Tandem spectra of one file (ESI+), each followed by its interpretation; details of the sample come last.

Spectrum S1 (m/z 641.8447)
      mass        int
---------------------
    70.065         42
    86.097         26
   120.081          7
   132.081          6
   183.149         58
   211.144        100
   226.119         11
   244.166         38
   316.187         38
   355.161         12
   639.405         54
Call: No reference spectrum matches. No confident formula. Low-mass fragments fit 120.081 C8H10N+, 86.097 C5H12N+, 70.065 C4H8N+. Retention 340 s.

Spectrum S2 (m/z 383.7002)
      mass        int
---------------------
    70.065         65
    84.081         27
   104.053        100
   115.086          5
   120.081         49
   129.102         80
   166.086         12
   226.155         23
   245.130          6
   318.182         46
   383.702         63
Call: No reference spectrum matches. No confident formula. Low-mass fragments fit 115.086 C5H11N2O+, 84.081 C5H10N+, 70.065 C4H8N+. Retention 343 s.

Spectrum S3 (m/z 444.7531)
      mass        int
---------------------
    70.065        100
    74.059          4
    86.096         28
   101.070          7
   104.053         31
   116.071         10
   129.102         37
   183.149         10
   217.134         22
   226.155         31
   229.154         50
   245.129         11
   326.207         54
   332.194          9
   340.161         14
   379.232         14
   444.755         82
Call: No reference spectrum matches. No confident formula. Low-mass fragments fit 116.071 C5H10NO2+, 101.070 C4H9N2O+, 86.096 C5H12N+, 70.065 C4H8N+. Retention 345 s.

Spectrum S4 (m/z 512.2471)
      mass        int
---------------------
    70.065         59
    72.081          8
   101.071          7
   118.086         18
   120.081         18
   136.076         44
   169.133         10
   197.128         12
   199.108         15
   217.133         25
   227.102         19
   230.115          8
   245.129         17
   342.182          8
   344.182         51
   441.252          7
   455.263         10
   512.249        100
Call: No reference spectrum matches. No confident formula. Low-mass fragments fit 118.086 C5H12NO2+, 101.071 C4H9N2O+, 72.081 C4H10N+, 70.065 C4H8N+. Retention 346 s.

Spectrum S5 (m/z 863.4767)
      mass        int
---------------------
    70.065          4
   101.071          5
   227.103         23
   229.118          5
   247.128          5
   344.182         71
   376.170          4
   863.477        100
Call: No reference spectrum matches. No confident formula. Low-mass fragments fit 101.071 C4H9N2O+, 70.065 C4H8N+. Retention 445 s.

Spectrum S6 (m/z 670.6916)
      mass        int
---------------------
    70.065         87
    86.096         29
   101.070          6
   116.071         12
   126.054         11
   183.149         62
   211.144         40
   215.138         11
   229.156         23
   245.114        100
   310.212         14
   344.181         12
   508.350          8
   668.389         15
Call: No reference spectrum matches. No confident formula. Low-mass fragments fit 116.071 C5H10NO2+, 101.070 C4H9N2O+, 86.096 C5H12N+, 70.065 C4H8N+. Retention 448 s.

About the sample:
Species: Burkholderia multivorans
Mass spectrometer: impact II
Extract: solid-phase extraction
Strain: CF2
Medium: LB
Treatment: untreated control
Time: 24 h
Project: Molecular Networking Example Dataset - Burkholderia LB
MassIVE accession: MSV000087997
